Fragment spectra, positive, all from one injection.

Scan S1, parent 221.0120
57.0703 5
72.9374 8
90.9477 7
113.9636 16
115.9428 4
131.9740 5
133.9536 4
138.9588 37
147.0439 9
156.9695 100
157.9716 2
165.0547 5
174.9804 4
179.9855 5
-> Likely inorganic or metal-containing ion. Eluted at 10.5 min.

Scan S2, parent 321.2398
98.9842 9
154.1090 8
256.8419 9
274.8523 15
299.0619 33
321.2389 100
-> Likely siloxane background ion. This scan alone may not settle the call. Eluted at 10.5 min.

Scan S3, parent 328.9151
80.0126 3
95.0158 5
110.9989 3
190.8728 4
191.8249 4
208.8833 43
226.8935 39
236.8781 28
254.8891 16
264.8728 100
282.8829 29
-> Likely inorganic or metal-containing ion. Eluted at 10.5 min.

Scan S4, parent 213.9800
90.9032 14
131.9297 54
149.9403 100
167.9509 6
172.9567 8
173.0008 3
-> Likely inorganic or metal-containing ion. Eluted at 10.5 min.

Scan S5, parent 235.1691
57.0703 19 C4H9+
119.9419 1
123.0439 1
148.9767 1
179.1066 27 C11H15O2+
235.1691 100 C15H23O2+ precursor
-> [M+H]+ of C15H22O2; a weak lead is 3,5-Ditert-butyl-4-hydroxybenzaldehyde, CC(C)(C)c1cc(C=O)cc(C(C)(C)C)c1O or something close to it. Eluted at 10.5 min.
Candidates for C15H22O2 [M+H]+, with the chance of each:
3,5-Ditert-butyl-4-hydroxybenzaldehyde, CC(C)(C)c1cc(C=O)cc(C(C)(C)C)c1O: 0.47
3,5-Di-tert-butylsalicylaldehyde, CC(C)(C)c1cc(C=O)c(O)c(C(C)(C)C)c1: 0.06
other: 0.47

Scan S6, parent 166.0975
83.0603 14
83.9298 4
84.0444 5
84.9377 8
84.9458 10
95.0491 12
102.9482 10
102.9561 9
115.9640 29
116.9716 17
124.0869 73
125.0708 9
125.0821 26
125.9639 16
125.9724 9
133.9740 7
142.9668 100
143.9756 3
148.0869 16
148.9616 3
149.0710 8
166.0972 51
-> C8H12N3O+; most likely C8H11N3O as [M+H]+. No structure assigned. Eluted at 10.6 min.

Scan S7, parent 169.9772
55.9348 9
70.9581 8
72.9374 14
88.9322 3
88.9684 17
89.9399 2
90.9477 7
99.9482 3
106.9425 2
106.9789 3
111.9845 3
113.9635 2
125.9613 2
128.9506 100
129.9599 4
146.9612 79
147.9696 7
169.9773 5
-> Likely inorganic or metal-containing ion. Eluted at 10.6 min.

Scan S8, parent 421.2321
121.0005 6
146.9818 38 C2H5NaO4P+
149.9853 6
257.2247 7
321.1449 26 C12H27NaO6P+
343.7336 6
357.2111 6
395.7936 7
421.2322 100 C18H39NaO7P+ precursor
-> [M+Na]+ of C18H39O7P; best candidate, uncertain: Tri(butoxyethyl)phosphate, CCCCOCCOP(=O)(OCCOCCCC)OCCOCCCC. Likely class: Organic phosphoric acids and derivatives. Eluted at 10.6 min.
Candidates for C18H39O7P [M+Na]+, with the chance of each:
Tri(butoxyethyl)phosphate, CCCCOCCOP(=O)(OCCOCCCC)OCCOCCCC: 0.74
2-[2-(2-dodecoxyethoxy)ethoxy]ethyl dihydrogen phosphate, CCCCCCCCCCCCOCCOCCOCCOP(=O)(O)O: 0.07
tris[2-(2-methylpropoxy)ethyl] phosphate, CC(C)COCCOP(=O)(OCCOCC(C)C)OCCOCC(C)C: 0.03
other: 0.16

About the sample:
Mass spectrometer: Q Exactive
Study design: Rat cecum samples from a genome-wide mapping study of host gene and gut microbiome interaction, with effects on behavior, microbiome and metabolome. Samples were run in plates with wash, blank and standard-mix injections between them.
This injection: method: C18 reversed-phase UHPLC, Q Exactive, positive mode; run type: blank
Dataset: SEED - Rat Cecum
